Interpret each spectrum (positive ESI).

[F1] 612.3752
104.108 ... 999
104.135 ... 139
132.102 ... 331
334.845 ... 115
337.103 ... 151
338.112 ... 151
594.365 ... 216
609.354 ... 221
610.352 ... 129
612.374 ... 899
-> Mass differences fit H2O to 594.365. Retention 4.4 min.

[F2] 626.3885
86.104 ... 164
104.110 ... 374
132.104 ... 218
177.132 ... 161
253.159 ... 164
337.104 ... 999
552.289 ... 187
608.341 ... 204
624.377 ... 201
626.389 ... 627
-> Unassigned. Retention 4.8 min.

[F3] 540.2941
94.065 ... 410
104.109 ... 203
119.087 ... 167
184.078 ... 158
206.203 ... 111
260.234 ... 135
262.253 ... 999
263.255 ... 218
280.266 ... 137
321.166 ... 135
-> By mass alone: 119.087 C9H11+, 94.065 C6H8N+. Retention 5.3 min.

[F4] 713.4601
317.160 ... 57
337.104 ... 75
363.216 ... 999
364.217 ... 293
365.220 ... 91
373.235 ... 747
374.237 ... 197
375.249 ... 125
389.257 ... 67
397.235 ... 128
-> Tentative composition C40H66NaO9+. Retention 6.8 min.
Peak assignments: 317.160: C15H25O7+; 375.249: C21H36NaO4+

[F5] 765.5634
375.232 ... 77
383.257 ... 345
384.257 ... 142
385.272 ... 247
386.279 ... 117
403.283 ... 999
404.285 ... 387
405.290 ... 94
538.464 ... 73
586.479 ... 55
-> Tentative composition C46H78NaO7+. Retention 7.9 min.

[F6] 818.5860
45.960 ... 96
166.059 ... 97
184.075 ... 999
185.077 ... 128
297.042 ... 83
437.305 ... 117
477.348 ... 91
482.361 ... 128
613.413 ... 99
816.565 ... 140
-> Probably PC 36:2;O2, C44H84NO10P, as [M+H]+. Retention 8.2 min.
Peak assignments: 184.075: C12H10NO+; 482.361: C24H53NO6P+

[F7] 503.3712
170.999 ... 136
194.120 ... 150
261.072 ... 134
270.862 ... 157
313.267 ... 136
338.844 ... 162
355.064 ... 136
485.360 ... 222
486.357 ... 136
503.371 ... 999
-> Tentative composition C31H51O5+. Much of the strong signal is not assigned to this ion. Retention 8.4 min.

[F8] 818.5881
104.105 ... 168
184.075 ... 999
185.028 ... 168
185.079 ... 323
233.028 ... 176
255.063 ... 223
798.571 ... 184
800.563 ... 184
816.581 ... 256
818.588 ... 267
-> Tentative composition C44H85NO10P+. Retention 8.6 min.

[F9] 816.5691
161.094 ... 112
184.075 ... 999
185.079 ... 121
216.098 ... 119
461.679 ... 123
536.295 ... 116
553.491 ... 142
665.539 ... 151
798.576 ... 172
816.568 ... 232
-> A weak lead: PC 36:3;O2, C44H82NO10P, [M+H]+. This scan alone may not settle the call. Retention 8.7 min.
Peak assignments: 184.075: C12H10NO+; 216.098: C6H19NO5P+; 536.295: C25H47NO9P+; 665.539: C40H73O7+ (loss of C4H10NO3P); 816.568: precursor

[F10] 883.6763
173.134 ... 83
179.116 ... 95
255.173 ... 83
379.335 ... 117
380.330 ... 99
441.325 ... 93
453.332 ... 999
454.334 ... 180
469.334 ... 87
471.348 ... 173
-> By mass alone: 173.134 C13H17+. Retention 8.9 min.

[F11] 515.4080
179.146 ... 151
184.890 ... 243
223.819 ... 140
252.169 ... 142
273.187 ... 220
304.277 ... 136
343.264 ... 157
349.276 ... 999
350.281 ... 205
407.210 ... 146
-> Tentative composition C33H55O4+. Much of the strong signal is not assigned to this ion. Retention 9.8 min.

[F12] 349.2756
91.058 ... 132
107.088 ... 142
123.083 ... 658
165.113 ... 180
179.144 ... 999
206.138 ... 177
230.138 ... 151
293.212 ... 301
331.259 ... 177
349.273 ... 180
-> Mass differences fit C4H8 to 293.212. Retention 10.7 min.

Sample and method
Sample origin: Porites
Acquired on: maXis
Study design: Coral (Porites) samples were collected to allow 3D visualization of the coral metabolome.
Material: coral tissue
Data set: 3D Coral Metabolomics
MassIVE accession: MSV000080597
